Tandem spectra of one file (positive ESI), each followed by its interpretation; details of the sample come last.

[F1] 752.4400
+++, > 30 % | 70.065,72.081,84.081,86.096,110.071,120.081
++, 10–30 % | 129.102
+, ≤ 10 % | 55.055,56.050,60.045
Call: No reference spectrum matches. No formula scored well. Fragments with one fitting formula: 129.102 C6H13N2O+, 120.081 C8H10N+, 110.071 C5H8N3+, 86.096 C5H12N+, 84.081 C5H10N+, 72.081 C4H10N+, 70.065 C4H8N+, 60.045 C2H6NO+. Observed at 298 s.

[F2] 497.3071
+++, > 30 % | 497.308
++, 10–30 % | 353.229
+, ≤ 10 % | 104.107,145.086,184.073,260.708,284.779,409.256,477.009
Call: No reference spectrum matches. No formula scored well. Fragments with one fitting formula: 145.086 C7H13O3+, 104.107 C5H14NO+. Observed at 312 s.

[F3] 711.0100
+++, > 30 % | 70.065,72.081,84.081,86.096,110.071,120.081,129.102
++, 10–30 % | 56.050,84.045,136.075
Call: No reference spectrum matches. No formula scored well. Fragments with one fitting formula: 136.075 C8H10NO+, 129.102 C6H13N2O+, 120.081 C8H10N+, 110.071 C5H8N3+, 86.096 C5H12N+, 84.081 C5H10N+, 84.045 C4H6NO+, 72.081 C4H10N+, 70.065 C4H8N+, 56.050 C3H6N+. Observed at 315 s.

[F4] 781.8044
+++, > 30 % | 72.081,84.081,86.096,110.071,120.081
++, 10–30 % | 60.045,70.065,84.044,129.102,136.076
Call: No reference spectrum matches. No formula scored well. Fragments with one fitting formula: 136.076 C8H10NO+, 120.081 C8H10N+, 110.071 C5H8N3+, 86.096 C5H12N+, 84.081 C5H10N+, 84.044 C4H6NO+, 72.081 C4H10N+, 70.065 C4H8N+, 60.045 C2H6NO+. Observed at 324 s.

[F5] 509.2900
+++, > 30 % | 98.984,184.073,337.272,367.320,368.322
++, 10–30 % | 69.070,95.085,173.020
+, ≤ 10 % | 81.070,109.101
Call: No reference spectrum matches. No formula scored well. Fragments with one fitting formula: 109.101 C8H13+, 95.085 C7H11+, 81.070 C6H9+, 69.070 C5H9+. Observed at 361 s.

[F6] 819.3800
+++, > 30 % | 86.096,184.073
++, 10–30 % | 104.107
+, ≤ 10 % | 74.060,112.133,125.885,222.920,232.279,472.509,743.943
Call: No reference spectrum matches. No formula scored well. Fragments with one fitting formula: 104.107 C5H14NO+, 86.096 C5H12N+. Observed at 362 s.

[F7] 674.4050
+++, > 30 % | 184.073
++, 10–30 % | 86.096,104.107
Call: C34H61NO10P+; most likely C34H60NO10P as [M+H]+. No structure assigned. Observed at 377 s.
Peak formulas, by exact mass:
184.073 C5H15NO4P+
104.107 C5H14NO+
86.096 C5H12N+

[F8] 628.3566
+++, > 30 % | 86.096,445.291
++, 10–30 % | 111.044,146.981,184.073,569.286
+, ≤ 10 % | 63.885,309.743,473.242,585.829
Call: Probably PC 22:2;O, C30H56NO9P, as [M+Na]+. Observed at 407 s.
Peak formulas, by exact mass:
569.286 C27H47NaO9P+
146.981 C2H5NaO4P+
111.044 C6H7O2+
86.096 C5H12N+

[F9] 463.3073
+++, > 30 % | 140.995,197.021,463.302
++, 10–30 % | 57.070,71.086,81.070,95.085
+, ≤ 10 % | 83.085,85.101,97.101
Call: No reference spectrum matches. No formula scored well. Fragments with one fitting formula: 97.101 C7H13+, 95.085 C7H11+, 85.101 C6H13+, 83.085 C6H11+, 81.070 C6H9+, 71.086 C5H11+, 57.070 C4H9+. Observed at 427 s.

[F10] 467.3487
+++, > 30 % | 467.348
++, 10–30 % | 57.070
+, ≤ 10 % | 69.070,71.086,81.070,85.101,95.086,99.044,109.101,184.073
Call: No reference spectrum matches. Candidate ion formulas, none certain: C26H47N2O5+, score 0.13. Fragments with one fitting formula: 109.101 C8H13+, 99.044 C5H7O2+, 95.086 C7H11+, 85.101 C6H13+, 81.070 C6H9+, 71.086 C5H11+, 69.070 C5H9+, 57.070 C4H9+. Observed at 434 s.

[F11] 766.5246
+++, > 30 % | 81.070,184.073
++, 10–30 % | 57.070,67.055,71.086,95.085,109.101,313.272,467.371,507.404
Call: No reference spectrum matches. No formula scored well. Fragments with one fitting formula: 109.101 C8H13+, 95.085 C7H11+, 81.070 C6H9+, 71.086 C5H11+, 67.055 C5H7+, 57.070 C4H9+. Observed at 434 s.

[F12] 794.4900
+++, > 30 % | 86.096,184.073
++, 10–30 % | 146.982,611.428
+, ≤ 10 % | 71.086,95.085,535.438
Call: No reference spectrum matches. No formula scored well. Fragments with one fitting formula: 95.085 C7H11+, 86.096 C5H12N+. Observed at 470 s.

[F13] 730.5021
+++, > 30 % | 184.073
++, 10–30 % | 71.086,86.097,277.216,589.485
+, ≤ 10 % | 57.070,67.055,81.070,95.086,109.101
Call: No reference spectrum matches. Candidate ion formulas, none certain: C39H73NO9P+, score 0.45; C46H68NO6+, score 0.29. Neutral losses: C2H8NO4P to 589.485. Fragments with one fitting formula: 95.086 C7H11+, 86.097 C5H12N+, 81.070 C6H9+, 71.086 C5H11+, 57.070 C4H9+. Observed at 488 s.

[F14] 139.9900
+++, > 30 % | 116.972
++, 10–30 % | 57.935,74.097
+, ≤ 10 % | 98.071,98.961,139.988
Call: Reads as inorganic or metal-containing ion. Observed at 504 s.

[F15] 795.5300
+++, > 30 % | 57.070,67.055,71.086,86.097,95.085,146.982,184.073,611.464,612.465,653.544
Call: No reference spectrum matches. No formula scored well. Fragments with one fitting formula: 95.085 C7H11+, 86.097 C5H12N+, 71.086 C5H11+, 67.055 C5H7+, 57.070 C4H9+. Observed at 544 s.

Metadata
Species: Mus musculus
Instrument: Q Exactive
Preparation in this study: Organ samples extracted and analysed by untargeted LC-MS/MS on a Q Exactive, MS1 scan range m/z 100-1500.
Material: trachea
Sex: female
Study: ABX 3D Mouse Plates 22-28
Accession: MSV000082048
